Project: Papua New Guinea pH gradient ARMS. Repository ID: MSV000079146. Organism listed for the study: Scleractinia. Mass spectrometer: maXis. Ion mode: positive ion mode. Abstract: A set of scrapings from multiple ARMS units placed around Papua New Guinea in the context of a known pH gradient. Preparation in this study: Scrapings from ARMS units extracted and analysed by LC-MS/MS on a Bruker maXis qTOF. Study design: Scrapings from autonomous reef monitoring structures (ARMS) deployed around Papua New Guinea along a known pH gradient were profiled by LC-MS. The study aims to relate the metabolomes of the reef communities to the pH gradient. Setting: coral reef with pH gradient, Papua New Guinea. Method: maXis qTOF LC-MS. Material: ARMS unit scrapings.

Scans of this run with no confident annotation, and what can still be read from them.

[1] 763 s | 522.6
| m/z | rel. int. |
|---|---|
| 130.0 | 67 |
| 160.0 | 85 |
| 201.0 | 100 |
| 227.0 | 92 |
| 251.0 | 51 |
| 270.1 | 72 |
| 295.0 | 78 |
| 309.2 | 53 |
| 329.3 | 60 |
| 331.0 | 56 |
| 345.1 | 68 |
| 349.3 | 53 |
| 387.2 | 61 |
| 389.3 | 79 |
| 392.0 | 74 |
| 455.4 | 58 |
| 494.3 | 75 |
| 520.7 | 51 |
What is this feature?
Tentative composition C36H76N+.

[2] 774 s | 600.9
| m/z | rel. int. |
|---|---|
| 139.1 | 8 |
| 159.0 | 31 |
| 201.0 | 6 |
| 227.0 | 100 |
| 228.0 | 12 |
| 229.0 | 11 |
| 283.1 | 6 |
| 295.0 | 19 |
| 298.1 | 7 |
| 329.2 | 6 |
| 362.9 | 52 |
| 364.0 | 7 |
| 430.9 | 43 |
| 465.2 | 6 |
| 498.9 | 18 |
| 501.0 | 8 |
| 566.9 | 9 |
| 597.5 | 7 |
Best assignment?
Likely inorganic or metal-containing ion. A better scan would help confirm this.

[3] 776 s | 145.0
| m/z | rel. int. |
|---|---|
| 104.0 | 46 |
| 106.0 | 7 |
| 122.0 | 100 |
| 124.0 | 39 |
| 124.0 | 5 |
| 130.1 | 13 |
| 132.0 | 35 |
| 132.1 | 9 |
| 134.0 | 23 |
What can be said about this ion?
Likely inorganic or metal-containing ion.

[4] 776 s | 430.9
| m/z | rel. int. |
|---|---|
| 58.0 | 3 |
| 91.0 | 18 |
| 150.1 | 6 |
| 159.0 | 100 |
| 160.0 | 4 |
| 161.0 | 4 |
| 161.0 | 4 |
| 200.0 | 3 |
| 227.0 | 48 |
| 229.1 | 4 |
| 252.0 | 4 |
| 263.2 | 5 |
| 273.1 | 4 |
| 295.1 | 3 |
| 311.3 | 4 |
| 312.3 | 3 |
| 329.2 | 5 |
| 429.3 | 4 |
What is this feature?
Likely inorganic or metal-containing ion. A better scan would help confirm this.

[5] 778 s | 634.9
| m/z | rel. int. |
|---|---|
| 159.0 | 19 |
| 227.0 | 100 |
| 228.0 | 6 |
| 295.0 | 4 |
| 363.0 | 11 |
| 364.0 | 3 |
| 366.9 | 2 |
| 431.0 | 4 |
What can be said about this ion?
Likely inorganic or metal-containing ion. A better scan would help confirm this.

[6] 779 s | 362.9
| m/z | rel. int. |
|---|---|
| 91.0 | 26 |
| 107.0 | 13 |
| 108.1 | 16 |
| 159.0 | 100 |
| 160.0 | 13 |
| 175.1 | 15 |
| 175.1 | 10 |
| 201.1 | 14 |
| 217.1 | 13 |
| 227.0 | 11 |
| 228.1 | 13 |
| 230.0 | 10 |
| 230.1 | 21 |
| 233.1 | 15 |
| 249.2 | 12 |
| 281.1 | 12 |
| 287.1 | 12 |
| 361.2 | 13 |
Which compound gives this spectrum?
Likely inorganic or metal-containing ion. A better scan would help confirm this.

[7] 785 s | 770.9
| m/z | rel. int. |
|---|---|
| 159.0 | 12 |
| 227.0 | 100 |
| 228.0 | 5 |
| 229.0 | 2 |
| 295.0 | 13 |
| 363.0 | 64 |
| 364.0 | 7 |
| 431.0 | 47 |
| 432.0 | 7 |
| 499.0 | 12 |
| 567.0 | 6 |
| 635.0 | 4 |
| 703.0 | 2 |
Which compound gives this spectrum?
Probably not a sample metabolite as such: salt cluster ion, C11H7O18F6Na10+. A better scan would help confirm this.

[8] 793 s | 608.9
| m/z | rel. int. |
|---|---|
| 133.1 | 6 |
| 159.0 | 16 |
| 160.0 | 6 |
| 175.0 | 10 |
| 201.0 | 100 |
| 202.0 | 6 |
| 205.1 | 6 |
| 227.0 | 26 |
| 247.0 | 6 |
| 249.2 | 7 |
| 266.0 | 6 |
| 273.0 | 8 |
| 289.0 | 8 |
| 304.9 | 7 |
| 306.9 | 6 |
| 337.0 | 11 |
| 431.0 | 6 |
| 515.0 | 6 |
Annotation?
Likely inorganic or metal-containing ion. A better scan would help confirm this.
